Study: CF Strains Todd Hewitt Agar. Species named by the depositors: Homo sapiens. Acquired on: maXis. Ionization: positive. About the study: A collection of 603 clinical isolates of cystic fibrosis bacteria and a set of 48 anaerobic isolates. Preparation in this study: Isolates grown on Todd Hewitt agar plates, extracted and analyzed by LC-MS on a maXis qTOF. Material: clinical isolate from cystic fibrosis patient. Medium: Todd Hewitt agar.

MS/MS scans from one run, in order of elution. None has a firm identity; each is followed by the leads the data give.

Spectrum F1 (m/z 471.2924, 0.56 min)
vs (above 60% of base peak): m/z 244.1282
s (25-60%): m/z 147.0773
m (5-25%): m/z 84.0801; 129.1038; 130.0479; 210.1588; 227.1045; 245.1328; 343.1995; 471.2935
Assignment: Ion formula probably C21H39N6O6+. (p = 0.60).
Peaks:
  m/z 84.0801 C5H10N+
  m/z 147.0773 C5H11N2O3+
  m/z 210.1588 C11H20N3O+
  m/z 244.1282 C10H18N3O4+
  m/z 471.2935 C21H39N6O6+ precursor

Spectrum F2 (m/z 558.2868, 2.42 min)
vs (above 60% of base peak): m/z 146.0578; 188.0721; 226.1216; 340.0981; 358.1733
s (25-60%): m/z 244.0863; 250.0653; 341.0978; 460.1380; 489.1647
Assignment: C23H40N7O9+; most likely C23H39N7O9 as [M+H]+. No structure assigned. A better scan would help confirm this. (p = 0.71).
Peaks:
  m/z 226.1216 C15H16NO+
  m/z 340.0981 C11H14N7O6+
  m/z 341.0978 C14H17N2O8+
  m/z 358.1733 C14H24N5O6+
Ranked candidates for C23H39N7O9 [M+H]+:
  CC(C)CC(NC(=O)C(N)CO)C(=O)N1CCCC1C(=O)NC(CCC(N)=O)C(=O)NC(CC(N)=O)C(=O)O 10%
  CCC(C)C(NC(=O)C(N)CO)C(=O)N1CCCC1C(=O)NC(CCC(N)=O)C(=O)NC(CC(N)=O)C(=O)O (in silico) 5%
  something else 85%

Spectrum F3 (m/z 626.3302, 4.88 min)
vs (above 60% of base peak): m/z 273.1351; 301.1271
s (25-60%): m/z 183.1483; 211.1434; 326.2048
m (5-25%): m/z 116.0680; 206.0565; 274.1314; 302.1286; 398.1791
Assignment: C31H44N7O7+; most likely C31H43N7O7 as [M+H]+. No structure assigned. (p = 0.79).
Peaks:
  m/z 183.1483 C10H19N2O+
  m/z 211.1434 C11H19N2O2+
  m/z 274.1314 C18H16N3+

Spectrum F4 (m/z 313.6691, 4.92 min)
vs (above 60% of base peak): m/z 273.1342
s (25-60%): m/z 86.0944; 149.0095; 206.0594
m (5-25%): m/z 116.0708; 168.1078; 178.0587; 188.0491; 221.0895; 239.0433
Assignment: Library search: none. No formula scored well.

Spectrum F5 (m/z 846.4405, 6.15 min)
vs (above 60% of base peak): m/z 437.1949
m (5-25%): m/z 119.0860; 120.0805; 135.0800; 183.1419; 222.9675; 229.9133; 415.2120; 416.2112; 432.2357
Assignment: Ion formula probably C48H64NO12+. Another ion of the same compound would help confirm this. (p = 0.72).
Peaks:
  m/z 119.0860 C9H11+
  m/z 120.0805 C8H10N+
  m/z 135.0800 C9H11O+
  m/z 415.2120 C24H31O6+
  m/z 416.2112 C16H34NO11+
  m/z 432.2357 C24H34NO6+
  m/z 437.1949 C26H29O6+

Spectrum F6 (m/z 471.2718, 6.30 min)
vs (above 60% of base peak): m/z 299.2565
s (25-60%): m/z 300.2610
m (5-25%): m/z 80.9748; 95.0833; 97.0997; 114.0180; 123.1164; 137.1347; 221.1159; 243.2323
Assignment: Probably LPG 15:0, C21H43O9P, as [M+H]+. (p = 0.75).
Peaks:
  m/z 97.0997 C7H13+
  m/z 123.1164 C9H15+
  m/z 221.1159 C13H17O3+
  m/z 243.2323 C15H31O2+
  m/z 299.2565 C18H35O3+

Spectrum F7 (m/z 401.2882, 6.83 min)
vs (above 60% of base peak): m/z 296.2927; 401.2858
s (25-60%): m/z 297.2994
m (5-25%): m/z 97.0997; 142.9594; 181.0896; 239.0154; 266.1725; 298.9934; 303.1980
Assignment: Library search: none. No formula scored well. By mass alone: 97.0997 C7H13+.

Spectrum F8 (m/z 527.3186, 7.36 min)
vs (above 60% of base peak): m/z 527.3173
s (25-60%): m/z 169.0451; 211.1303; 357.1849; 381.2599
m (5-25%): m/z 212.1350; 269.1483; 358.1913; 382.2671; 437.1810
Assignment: Likely Rha-C10-C10, CCCCCCCC(CC(=O)O)OC(=O)CC(CCCCCCC)OC1OC(C)C(O)C(O)C1O or a close isomer (C26H48O9, [M+Na]+).

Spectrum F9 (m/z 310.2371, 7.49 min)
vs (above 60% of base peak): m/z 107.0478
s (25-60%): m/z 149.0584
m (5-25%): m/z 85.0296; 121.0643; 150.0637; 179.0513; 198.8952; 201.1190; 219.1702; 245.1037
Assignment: Ion formula probably C18H32NO3+. (p = 0.88).
Peaks:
  m/z 107.0478 C7H7O+
  m/z 121.0643 C8H9O+
  m/z 149.0584 C9H9O2+

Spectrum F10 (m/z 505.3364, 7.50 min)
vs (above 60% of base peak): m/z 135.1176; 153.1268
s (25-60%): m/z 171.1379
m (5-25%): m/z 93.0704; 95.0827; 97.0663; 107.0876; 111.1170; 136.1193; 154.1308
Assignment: Ion formula probably C26H49O9+. Another ion of the same compound would help confirm this. (p = 0.50).
Peaks:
  m/z 93.0704 C7H9+
  m/z 111.1170 C8H15+
  m/z 135.1176 C10H15+
  m/z 153.1268 C10H17O+
  m/z 171.1379 C10H19O2+

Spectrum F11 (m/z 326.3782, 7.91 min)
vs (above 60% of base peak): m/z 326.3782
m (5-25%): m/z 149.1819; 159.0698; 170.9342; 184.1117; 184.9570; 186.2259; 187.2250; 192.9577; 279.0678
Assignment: Ion formula probably C22H48N+. Much of the strong signal is not assigned to this ion.

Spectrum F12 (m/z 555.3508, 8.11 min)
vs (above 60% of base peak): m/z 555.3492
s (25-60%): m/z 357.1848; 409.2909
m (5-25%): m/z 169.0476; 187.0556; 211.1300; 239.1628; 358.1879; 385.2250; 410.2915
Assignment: Ion formula probably C28H52NaO9+. Likely class: Fatty Acyls. (p = 0.60).
Peaks:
  m/z 187.0556 C6H12NaO5+
  m/z 211.1300 C10H20NaO3+
  m/z 357.1848 C16H30NaO7+
  m/z 409.2909 C22H42NaO5+
  m/z 555.3492 C28H52NaO9+ precursor
Ranked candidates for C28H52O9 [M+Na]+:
  CCCCCCCCCC(CC(=O)O)OC(=O)CC(CCCCCCC)OC1OC(C)C(O)C(O)C1O 10%
  something else 90%

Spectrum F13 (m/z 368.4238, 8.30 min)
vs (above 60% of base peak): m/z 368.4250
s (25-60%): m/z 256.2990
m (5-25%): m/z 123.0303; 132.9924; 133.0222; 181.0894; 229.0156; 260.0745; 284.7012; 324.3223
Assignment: C25H54N+; most likely C25H54N as [M]+. No structure assigned.

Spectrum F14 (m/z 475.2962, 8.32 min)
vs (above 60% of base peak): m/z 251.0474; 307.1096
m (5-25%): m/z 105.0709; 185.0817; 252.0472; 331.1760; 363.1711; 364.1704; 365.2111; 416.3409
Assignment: Ion formula probably C28H44O4P+.

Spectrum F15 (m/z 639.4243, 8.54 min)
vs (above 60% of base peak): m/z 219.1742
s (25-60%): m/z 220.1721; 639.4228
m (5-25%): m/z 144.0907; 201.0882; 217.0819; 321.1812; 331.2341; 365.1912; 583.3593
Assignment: Ion formula probably C39H59O7+. Another ion of the same compound would help confirm this.
